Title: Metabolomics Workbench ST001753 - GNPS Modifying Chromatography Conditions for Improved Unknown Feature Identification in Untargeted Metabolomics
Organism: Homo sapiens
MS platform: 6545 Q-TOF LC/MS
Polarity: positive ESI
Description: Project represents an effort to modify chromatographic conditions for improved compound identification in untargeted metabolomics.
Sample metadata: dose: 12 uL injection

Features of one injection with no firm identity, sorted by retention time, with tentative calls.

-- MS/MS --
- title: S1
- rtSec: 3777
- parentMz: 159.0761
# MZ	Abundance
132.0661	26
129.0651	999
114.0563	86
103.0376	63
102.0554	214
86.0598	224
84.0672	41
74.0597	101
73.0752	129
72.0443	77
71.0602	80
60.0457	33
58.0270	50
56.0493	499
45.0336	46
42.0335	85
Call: Likely formula C6H10N2O3 ([M+H]+, ion C6H11N2O3+). (p = 0.86).
Annotated peaks: 42.0335 C2H4N+ (loss of C4H7NO3); 45.0336 C2H5O+ (loss of C4H6N2O2); 56.0493 C3H6N+ (loss of C3H5NO3); 71.0602 C3H7N2+ (loss of C3H4O3); 72.0443 C3H6NO+ (loss of C3H5NO2); 73.0752 C3H9N2+ (loss of C3H2O3); 74.0597 C3H8NO+ (loss of C3H3NO2); 86.0598 C4H8NO+ (loss of C2H3NO2); 102.0554 C4H8NO2+ (loss of C2H3NO); 129.0651 C5H9N2O2+ (loss of CH2O)

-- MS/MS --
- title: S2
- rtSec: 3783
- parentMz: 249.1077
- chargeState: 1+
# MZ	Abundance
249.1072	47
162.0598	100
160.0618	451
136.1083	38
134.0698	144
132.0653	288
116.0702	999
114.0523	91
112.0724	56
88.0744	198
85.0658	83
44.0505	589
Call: Composition C9H17N2O6+; not identified further. A better scan would help confirm this.

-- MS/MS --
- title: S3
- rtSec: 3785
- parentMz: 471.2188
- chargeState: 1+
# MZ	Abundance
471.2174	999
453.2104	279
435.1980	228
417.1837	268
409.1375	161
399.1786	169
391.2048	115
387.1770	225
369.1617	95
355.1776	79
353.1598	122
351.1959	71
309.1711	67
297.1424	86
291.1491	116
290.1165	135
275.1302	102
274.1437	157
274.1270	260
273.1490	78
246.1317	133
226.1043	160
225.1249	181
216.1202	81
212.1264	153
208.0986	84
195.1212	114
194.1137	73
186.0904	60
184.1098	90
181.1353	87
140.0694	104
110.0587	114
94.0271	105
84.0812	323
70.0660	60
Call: Ion formula probably C18H35N2O12+.

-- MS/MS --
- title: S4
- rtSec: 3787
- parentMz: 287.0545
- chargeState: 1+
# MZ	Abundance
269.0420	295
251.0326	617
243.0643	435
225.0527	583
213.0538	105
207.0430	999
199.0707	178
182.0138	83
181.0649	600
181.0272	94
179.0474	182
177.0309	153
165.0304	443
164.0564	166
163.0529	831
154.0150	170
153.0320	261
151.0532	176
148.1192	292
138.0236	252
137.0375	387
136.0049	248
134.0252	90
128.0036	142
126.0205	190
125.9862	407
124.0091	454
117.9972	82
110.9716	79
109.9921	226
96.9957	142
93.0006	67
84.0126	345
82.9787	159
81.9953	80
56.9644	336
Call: Composition C15H11O6+; not identified further. A better scan would help confirm this.

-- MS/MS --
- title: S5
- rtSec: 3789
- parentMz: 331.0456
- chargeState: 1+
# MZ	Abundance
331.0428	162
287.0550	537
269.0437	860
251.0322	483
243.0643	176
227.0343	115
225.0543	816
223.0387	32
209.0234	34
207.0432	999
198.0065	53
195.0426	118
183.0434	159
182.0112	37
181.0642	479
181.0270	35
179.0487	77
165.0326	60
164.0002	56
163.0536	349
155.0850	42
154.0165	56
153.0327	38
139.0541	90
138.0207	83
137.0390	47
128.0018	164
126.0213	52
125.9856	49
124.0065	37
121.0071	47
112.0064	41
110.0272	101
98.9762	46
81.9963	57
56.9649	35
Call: Reads as calcium adduct ion (CaC10H15N2O8+). (p = 0.79)

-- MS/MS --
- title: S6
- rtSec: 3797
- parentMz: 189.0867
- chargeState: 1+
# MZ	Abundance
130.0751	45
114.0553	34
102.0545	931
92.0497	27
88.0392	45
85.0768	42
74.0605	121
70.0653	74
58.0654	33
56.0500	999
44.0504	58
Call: Likely formula C7H12N2O4 ([M+H]+, ion C7H13N2O4+). Likely class: Carboxylic acids and derivatives. (p = 0.83).
Annotated peaks: 56.0500 C3H6N+ (loss of C4H7NO4); 70.0653 C4H8N+ (loss of C3H5NO4); 74.0605 C3H8NO+ (loss of C4H5NO3); 85.0768 C4H9N2+ (loss of C3H4O4); 88.0392 C3H6NO2+ (loss of C4H7NO2); 102.0545 C4H8NO2+ (loss of C3H5NO2)

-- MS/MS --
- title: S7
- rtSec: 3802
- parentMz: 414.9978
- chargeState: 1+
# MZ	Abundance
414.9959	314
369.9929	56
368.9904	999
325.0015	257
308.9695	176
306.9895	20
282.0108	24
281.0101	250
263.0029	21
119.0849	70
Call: Neutral losses: CH2O2 to 368.9904. By mass alone: 119.0849 C9H11+. No formula scored well. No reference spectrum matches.

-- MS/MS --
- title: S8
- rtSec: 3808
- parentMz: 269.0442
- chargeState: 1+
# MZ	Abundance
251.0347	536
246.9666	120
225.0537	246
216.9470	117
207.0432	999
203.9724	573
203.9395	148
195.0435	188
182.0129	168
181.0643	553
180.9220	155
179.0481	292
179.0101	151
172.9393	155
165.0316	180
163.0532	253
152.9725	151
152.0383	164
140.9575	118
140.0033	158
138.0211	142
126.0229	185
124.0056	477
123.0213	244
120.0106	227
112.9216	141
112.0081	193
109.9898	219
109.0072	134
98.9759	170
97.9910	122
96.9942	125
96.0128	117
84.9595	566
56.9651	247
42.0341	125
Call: Reads as calcium adduct ion (CaC9H13N2O5+). (p = 0.86)

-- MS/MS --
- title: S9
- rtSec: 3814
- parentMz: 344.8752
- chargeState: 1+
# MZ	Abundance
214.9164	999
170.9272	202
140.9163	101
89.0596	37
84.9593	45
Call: Likely inorganic or metal-containing ion. (p = 0.80)

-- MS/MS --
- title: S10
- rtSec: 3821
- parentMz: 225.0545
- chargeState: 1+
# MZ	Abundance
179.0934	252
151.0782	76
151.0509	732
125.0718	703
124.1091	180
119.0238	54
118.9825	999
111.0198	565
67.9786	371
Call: Ion formula probably C14H9O3+. May be an in-source fragment. Much of the strong signal is not assigned to this ion.

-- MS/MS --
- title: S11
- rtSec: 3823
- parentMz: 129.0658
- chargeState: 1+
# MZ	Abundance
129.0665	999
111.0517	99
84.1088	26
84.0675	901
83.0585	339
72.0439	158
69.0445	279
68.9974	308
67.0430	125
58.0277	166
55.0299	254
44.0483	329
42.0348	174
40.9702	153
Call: Likely formula C5H8N2O2 ([M+H]+, ion C5H9N2O2+). Likely class: Carboxylic acids and derivatives. A better scan would help confirm this. (p = 0.90).
Chance of each structure for C5H8N2O2 [M+H]+: 2-(4,5-dihydroimidazol-1-yl)acetic acid, O=C(O)CN1C=NCC1 (in silico), p=0.11; 1,2,3,6-tetrahydropyrazine-5-carboxylic acid, O=C(O)C1=NCCNC1, p=0.05; 3-methyl-4,5-dihydroimidazole-4-carboxylic acid, CN1C=NCC1C(=O)O, p=0.04; 1-methyl-4,5-dihydroimidazole-4-carboxylic acid, CN1C=NC(C(=O)O)C1, p=0.04; something else, p=0.76
Annotated peaks: 42.0348 C2H4N+ (loss of C3H5NO2); 55.0299 C2H3N2+ (loss of C3H6O2); 58.0277 C2H4NO+ (loss of C3H5NO); 68.9974 C3HO2+ (loss of C2H8N2); 69.0445 C3H5N2+ (loss of C2H4O2); 72.0439 C3H6NO+ (loss of C2H3NO); 129.0665 precursor

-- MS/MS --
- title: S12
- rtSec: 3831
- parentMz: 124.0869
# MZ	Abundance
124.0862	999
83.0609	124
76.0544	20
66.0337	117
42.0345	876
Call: [M+H]+ of C6H9N3, probably 3,3'-Iminobispropanenitrile, N#CCCNCCC#N. Likely class: Organonitrogen compounds. (p = 0.90).
Chance of each structure for C6H9N3 [M+H]+: 3,3'-Iminobispropanenitrile, N#CCCNCCC#N, p=0.90; 2,5-dimethylpyrimidin-4-amine, Cc1ncc(C)c(N)n1, p=0.04; something else, p=0.06
Annotated peaks: 42.0345 C2H4N+ (loss of C4H6N2); 66.0337 C4H4N+ (loss of C2H6N2); 83.0609 C4H7N2+ (loss of C2H3N); 124.0862 precursor

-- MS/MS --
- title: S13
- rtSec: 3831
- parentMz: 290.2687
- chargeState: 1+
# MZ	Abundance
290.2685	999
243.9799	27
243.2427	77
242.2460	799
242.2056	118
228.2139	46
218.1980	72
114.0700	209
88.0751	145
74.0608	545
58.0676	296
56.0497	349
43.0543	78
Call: Composition C16H36NO3+; not identified further. A better scan would help confirm this.

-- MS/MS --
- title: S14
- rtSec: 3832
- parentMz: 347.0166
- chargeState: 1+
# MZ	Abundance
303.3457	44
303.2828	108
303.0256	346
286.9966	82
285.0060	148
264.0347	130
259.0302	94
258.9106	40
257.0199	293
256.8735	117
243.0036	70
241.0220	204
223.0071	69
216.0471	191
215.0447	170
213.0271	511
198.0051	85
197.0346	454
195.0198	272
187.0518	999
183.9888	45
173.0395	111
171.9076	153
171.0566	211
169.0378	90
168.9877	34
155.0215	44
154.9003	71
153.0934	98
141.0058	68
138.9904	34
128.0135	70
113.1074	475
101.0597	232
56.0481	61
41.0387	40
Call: Neutral losses: CO2 to 303.0256. By mass alone: 113.1074 C6H13N2+, 101.0597 C5H9O2+. No formula scored well. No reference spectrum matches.

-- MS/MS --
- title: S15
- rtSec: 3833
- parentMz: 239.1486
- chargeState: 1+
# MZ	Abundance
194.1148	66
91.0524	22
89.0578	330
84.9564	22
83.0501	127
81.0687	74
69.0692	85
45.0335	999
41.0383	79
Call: Likely formula C10H22O6 ([M+H]+, ion C10H23O6+). A better scan would help confirm this. (p = 0.91).
Chance of each structure for C10H22O6 [M+H]+: pentaethylene glycol, OCCOCCOCCOCCOCCO, p=0.46; something else, p=0.54
Annotated peaks: 41.0383 C3H5+ (loss of C7H18O6); 45.0335 C2H5O+ (loss of C8H18O5); 69.0692 C5H9+ (loss of C5H14O6)

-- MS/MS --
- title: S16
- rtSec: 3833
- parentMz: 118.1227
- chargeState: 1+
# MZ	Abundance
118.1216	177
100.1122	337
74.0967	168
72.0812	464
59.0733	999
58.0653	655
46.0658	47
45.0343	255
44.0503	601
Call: [M+H]+ of C6H15NO, probably N,N-Diethylethanolamine, CCN(CC)CCO. Likely class: Organonitrogen compounds. (p = 0.80).
Chance of each structure for C6H15NO [M+H]+: N,N-Diethylethanolamine, CCN(CC)CCO, p=0.80; something else, p=0.20
Annotated peaks: 44.0503 C2H6N+ (loss of C4H10O); 45.0343 C2H5O+ (loss of C4H11N); 46.0658 C2H8N+ (loss of C4H8O); 58.0653 C3H8N+ (loss of C3H8O); 72.0812 C4H10N+ (loss of C2H6O); 74.0967 C4H12N+ (loss of C2H4O); 100.1122 C6H14N+ (loss of H2O); 118.1216 precursor
